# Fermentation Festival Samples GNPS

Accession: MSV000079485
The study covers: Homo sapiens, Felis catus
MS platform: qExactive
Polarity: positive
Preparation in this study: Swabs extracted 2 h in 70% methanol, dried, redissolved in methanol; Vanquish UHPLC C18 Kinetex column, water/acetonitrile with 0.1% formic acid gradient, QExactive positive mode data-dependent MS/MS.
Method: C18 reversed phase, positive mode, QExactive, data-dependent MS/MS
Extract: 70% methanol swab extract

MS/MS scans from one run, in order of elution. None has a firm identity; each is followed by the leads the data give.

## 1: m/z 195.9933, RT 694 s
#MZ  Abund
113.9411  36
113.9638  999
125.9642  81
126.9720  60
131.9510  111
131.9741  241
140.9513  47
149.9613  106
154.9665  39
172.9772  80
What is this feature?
Reads as inorganic or metal-containing ion. Estimated probability 0.80.

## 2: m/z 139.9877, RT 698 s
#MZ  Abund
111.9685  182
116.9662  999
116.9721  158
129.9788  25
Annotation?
Reads as inorganic or metal-containing ion. Estimated probability 0.65.

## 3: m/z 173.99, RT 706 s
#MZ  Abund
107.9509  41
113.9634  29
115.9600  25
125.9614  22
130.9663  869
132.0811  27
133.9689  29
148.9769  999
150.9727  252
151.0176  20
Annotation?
Reads as inorganic or metal-containing ion. Estimated probability 0.80.

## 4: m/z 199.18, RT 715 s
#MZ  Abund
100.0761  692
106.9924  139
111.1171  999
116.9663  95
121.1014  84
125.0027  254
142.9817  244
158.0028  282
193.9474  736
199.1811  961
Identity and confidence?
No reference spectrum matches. No confident formula. By mass alone: 111.1171 C8H15+, 100.0761 C5H10NO+.
